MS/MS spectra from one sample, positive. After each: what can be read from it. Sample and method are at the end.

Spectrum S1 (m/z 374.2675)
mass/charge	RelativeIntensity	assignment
107.0478	12
109.1006	9	C8H13+
123.0431	100	C7H7O2+
124.0488	12
135.1149	7
145.0676	11
149.0611	23
163.0735	19
301.1788	12	C19H25O3+ (C4H11N lost)
374.2682	27	precursor
Interpretation: Tentative composition C23H36NO3+. This scan alone may not settle the call. Confidence 0.84. RT 464 s.

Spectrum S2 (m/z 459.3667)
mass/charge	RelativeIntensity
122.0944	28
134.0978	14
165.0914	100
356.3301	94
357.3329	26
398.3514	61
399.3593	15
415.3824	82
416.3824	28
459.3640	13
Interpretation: Fragments with one fitting formula: 165.0914 C10H13O2+. RT 464 s.

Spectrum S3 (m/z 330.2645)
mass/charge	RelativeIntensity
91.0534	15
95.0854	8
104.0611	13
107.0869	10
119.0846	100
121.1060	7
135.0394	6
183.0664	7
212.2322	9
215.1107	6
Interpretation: Fragments with one fitting formula: 119.0846 C9H11+, 95.0854 C7H11+, 91.0534 C7H7+. RT 469 s.

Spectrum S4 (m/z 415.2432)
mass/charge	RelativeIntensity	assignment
85.0277	14	C4H5O2+
95.0852	16	C7H11+
109.0997	10
161.1317	8	C12H17+
199.1489	9
313.2130	75	C19H30NaO2+
314.2199	9	C19H31NaO2+•
337.2118	12	C21H30NaO2+ (C2H6O3 lost)
355.2216	12
415.2464	100	precursor
Interpretation: Tentative composition C23H36NaO5+. Confidence 0.65. RT 473 s.

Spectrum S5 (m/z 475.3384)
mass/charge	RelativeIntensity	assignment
109.1006	8	C8H13+
137.0957	8	C9H13O+
149.0951	10	C10H13O+
164.0846	14
165.0897	100	C10H13O2+
175.1119	8	C12H15O+
177.0910	9	C11H13O2+
196.0624	11
205.1231	21
460.3500	14
Interpretation: Tentative composition C29H47O5+. Confidence 0.80. RT 473 s.

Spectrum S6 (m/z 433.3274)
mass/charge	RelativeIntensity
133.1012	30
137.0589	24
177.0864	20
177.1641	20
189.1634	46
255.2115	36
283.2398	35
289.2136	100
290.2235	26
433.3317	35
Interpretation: Tentative composition C27H45O4+. This scan alone may not settle the call. RT 475 s.

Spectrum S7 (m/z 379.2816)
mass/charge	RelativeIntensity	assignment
93.0698	47	C7H9+
95.0849	73	C7H11+
105.0717	45
107.0849	60	C8H11+
109.1016	100	C8H13+
113.0585	69	C6H9O2+
119.0855	42	C9H11+
133.1008	44	C10H13+
145.1026	62
147.1166	41	C11H15+
Interpretation: Composition C23H39O4+; not identified further. This scan alone may not settle the call. Confidence 0.98. RT 477 s.

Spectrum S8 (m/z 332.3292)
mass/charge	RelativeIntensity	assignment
91.0539	42	C7H7+
175.0750	3
240.2686	100	C16H34N+ (C7H8 lost)
241.2705	14
245.1534	3
332.3305	57	precursor
Interpretation: [M]+ of C23H42N; a weak lead is dodecyl-[(4-ethylphenyl)methyl]-dimethylazanium, CCCCCCCCCCCC[N+](C)(C)Cc1ccc(CC)cc1 or something close to it. This scan alone may not settle the call. Confidence 0.54. RT 479 s.
Possible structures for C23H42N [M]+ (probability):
  dodecyl-[(4-ethylphenyl)methyl]-dimethylazanium, CCCCCCCCCCCC[N+](C)(C)Cc1ccc(CC)cc1, p=0.54
  not listed, p=0.46

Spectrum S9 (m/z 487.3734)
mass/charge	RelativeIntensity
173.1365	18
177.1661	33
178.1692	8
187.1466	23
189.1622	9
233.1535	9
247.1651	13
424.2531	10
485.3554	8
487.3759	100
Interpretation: Tentative composition C31H51O4+. This scan alone may not settle the call. RT 482 s.

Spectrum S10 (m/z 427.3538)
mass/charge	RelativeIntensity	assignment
105.0701	24	C8H9+
107.0859	19	C8H11+
119.0850	26	C9H11+
149.0956	100	C10H13O+
159.1166	30	C12H15+
161.1322	28	C12H17+
175.1472	29	C13H19+
189.1281	50
189.1638	35	C14H21+
201.1650	26
Interpretation: Likely formula C29H46O2 ([M+H]+, ion C29H47O2+). Confidence 0.81. RT 482 s.

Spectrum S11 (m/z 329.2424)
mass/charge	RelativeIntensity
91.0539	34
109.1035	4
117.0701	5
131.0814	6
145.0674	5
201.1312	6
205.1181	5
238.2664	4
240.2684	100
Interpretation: Tentative composition C20H34NaO2+. Another ion of the same compound would help confirm this. Much of the strong signal is not assigned to this ion. RT 483 s.

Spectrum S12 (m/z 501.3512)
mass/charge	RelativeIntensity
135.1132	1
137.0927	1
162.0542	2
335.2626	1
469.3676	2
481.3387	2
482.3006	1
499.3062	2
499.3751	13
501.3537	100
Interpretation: Tentative composition C29H50NaO5+. Another ion of the same compound would help confirm this. RT 489 s.

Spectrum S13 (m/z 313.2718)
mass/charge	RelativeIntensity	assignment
91.0538	59	C7H7+
93.0702	61	C7H9+
95.0845	100	C7H11+
105.0692	58	C8H9+
107.0849	75	C8H11+
119.0849	58	C9H11+
121.1016	57	C9H13+
133.1000	46	C10H13+
135.1172	45	C10H15+
147.1160	45	C11H15+
Interpretation: Likely formula C19H36O3 ([M+H]+, ion C19H37O3+). Confidence 0.84. RT 489 s.

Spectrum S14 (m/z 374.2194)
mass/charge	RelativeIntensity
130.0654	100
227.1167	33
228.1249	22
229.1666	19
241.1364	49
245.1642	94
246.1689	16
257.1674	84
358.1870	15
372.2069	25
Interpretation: Fragments with one fitting formula: 130.0654 C9H8N+. Possible markers: 130.0654 (indole methylene). RT 494 s.

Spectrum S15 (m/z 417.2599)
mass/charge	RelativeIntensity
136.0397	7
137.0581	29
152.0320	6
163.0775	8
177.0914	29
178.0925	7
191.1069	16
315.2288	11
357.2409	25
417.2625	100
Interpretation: Tentative composition C23H38NaO5+. This scan alone may not settle the call. RT 496 s.

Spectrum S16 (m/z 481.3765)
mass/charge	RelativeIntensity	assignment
144.0805	100	C10H10N+
145.0830	10
149.0949	6	C10H13O+
156.0797	7	C11H10N+
165.0910	21	C10H13O2+
166.0944	4
174.0903	8	C11H12NO+
203.1168	20	C12H15N2O+
205.1229	4
350.3041	4	C22H40NO2+
Interpretation: Likely formula C31H48N2O2 ([M+H]+, ion C31H49N2O2+). Confidence 0.85. RT 496 s.

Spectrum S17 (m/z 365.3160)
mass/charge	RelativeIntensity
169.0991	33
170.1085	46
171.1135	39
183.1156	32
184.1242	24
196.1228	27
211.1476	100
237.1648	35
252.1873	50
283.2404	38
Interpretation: Unknown. RT 499 s.

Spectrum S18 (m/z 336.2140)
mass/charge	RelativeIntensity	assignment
108.0441	25	C6H6NO+
109.0984	6
110.0588	17
136.0399	100	C7H6NO2+
137.0395	16
154.0461	5
163.1467	5
248.1256	5
318.2017	15
336.2168	22	precursor
Interpretation: Tentative composition C19H30NO4+. This scan alone may not settle the call. Confidence 0.70. RT 504 s.
Possible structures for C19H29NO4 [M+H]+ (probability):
  5-(dodecanoylamino)-2-hydroxybenzoic acid, CCCCCCCCCCCC(=O)Nc1ccc(O)c(C(=O)O)c1, p=0.45
  not listed, p=0.55

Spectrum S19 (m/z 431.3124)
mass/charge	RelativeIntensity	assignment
161.1306	24
175.1146	31
251.1786	34
253.1971	67
255.2095	42	C19H27+
269.1885	38	C19H25O+
271.2055	100	C19H27O+
272.2103	27
287.2005	37	C19H27O2+
289.2176	27
Interpretation: Composition C27H43O4+; not identified further. This scan alone may not settle the call. Confidence 0.97. RT 505 s.

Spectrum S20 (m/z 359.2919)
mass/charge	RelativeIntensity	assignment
95.0847	42	C7H11+
107.0857	56	C8H11+
109.1009	55	C8H13+
121.1005	72	C9H13+
135.1167	100	C10H15+
147.1160	36	C11H15+
149.1317	92	C11H17+
161.1336	24
163.1474	36	C12H19+
359.2926	25	precursor
Interpretation: [M+H-H2O]+ of C24H40O3; a weak lead is Lithocholic acid, CC(CCC(=O)O)C1CCC2C3CCC4CC(O)CCC4(C)C3CCC12C or something close to it. Confidence 0.54. RT 506 s.
Possible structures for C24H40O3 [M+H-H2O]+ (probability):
  Lithocholic acid, CC(CCC(=O)O)C1CCC2C3CCC4CC(O)CCC4(C)C3CCC12C, p=0.48
  CC(CCC(=O)O)C1CCC2C3CCC4CCCC(O)C4(C)C3CCC12C, p=0.04
  CC(CCC1CCC2C3CCC4CC(O)CCC4(C)C3CCC12C)C(=O)O, p=0.03
  not listed, p=0.45

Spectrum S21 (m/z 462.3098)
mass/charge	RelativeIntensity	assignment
165.0901	43	C10H13O2+
198.1282	100	C14H16N+
210.1286	36
211.1361	37	C15H17N+•
266.1896	59	C19H24N+
270.1252	54
279.1966	36	C20H25N+•
334.2499	49
338.1850	91	C20H24N3O2+
406.2505	50
Interpretation: [M+H]+ of C29H39N3O2; probably echinulin, C=CC(C)(C)c1[nH]c2c(CC=C(C)C)cc(CC=C(C)C)cc2c1CC1N=C(O)C(C)N=C1O or a near isomer. Confidence 0.78. RT 514 s.
Possible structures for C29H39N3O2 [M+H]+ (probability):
  echinulin, C=CC(C)(C)c1[nH]c2c(CC=C(C)C)cc(CC=C(C)C)cc2c1CC1N=C(O)C(C)N=C1O, p=0.43
  C=CC(C)(C)c1[nH]c2cc(CC=C(C)C)c(CC=C(C)C)cc2c1CC1NC(=O)C(C)NC1=O, p=0.04
  not listed, p=0.53

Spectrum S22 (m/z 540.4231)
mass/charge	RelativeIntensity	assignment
102.0911	4	C5H12NO+
123.1163	12	C9H15+
283.2615	35	C18H35O2+
284.2660	7
340.3198	100	C21H42NO2+
341.3257	21
366.3400	4
540.4254	17	precursor
Interpretation: Likely formula C31H57NO6 ([M+H]+, ion C31H58NO6+). Confidence 0.80. RT 515 s.
Possible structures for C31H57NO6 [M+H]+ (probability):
  CCCCCCCCCCCCCCCC(=O)OCCN1C(C)(C)CC(OC(=O)CCC(=O)O)CC1(C)C (in silico), p=0.23
  not listed, p=0.77

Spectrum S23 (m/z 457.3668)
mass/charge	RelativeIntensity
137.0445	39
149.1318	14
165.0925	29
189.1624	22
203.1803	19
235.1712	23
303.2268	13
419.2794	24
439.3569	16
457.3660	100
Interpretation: Tentative composition C30H49O3+. RT 517 s.

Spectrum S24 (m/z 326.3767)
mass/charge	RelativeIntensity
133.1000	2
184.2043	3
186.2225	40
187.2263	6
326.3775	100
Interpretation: Composition C22H48N+; not identified further. This scan alone may not settle the call. RT 518 s.

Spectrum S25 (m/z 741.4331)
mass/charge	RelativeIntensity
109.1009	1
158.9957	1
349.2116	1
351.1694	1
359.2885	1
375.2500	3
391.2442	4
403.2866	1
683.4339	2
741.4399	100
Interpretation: Fragments with one fitting formula: 109.1009 C8H13+. RT 530 s.

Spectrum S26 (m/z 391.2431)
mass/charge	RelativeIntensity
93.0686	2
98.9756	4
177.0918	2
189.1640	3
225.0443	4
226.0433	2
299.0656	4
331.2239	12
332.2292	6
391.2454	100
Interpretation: Tentative composition C21H36NaO5+. RT 532 s.

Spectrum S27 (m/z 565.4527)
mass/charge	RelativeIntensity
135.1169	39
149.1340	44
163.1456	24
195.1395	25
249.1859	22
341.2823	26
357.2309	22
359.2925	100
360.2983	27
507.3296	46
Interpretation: Fragments with one fitting formula: 135.1169 C10H15+. RT 533 s.

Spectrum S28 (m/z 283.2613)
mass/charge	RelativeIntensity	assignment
93.0700	60	C7H9+
95.0854	45	C7H11+
97.0648	44	C6H9O+
97.1012	24	C7H13+
107.0858	100	C8H11+
109.1003	33	C8H13+
111.0802	29	C7H11O+
121.1000	79	C9H13+
135.1161	66	C10H15+
149.1321	42	C11H17+
Interpretation: Likely formula C18H34O2 ([M+H]+, ion C18H35O2+). Class: Fatty Acyls. Confidence 0.87. RT 533 s.

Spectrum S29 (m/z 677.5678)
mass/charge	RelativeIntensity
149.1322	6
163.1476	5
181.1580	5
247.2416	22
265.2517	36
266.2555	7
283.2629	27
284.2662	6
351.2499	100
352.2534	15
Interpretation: Fragments with one fitting formula: 163.1476 C12H19+, 149.1322 C11H17+. RT 534 s.

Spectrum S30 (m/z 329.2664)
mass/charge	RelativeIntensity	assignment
81.0695	13	C6H9+
91.0542	13	C7H7+
93.0686	18
95.0848	100	C7H11+
96.0879	10
107.0855	31	C8H11+
109.1008	53	C8H13+
110.1045	10
121.1016	34	C9H13+
135.1152	21
Interpretation: [M+H]+ of C19H36O4; a weak lead is 1,2-dihydroxyheptadec-16-en-4-yl acetate, C=CCCCCCCCCCCCC(CC(O)CO)OC(C)=O or something close to it. Confidence 0.70. RT 536 s.
Possible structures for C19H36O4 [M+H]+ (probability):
  Avocadene 1-acetate, C=CCCCCCCCCCCCC(O)CC(O)COC(C)=O, p=0.30
  1,5-dihydroxyheptadec-16-en-3-yl acetate, C=CCCCCCCCCCCC(O)CC(CCO)OC(C)=O, p=0.11
  1,2-dihydroxyheptadec-16-en-4-yl acetate, C=CCCCCCCCCCCCC(CC(O)CO)OC(C)=O, p=0.07
  [(3R,5R)-1,3-dihydroxyheptadec-16-en-5-yl] acetate, C=CCCCCCCCCCCC(CC(O)CCO)OC(C)=O, p=0.07
  3,5-dihydroxyheptadec-16-enyl acetate, C=CCCCCCCCCCCC(O)CC(O)CCOC(C)=O, p=0.04
  not listed, p=0.41

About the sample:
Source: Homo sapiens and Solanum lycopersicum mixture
Mass spectrometer: maXis
Preparation in this study: Extraction in 70/30 MeOH/water, Oasis HLB SPE, resuspension with amitriptyline internal standard. UHPLC on Kinetex C18 or C18 polar columns, Maxis II qTOF, positive mode, triplicate injections.
Sample: extract: 70/30 methanol/water, SPE Oasis HLB; serum percent: 0; material: mixture of human serum (NIST SRM 1950), human fecal extracts and tomato seedling extract
Dataset: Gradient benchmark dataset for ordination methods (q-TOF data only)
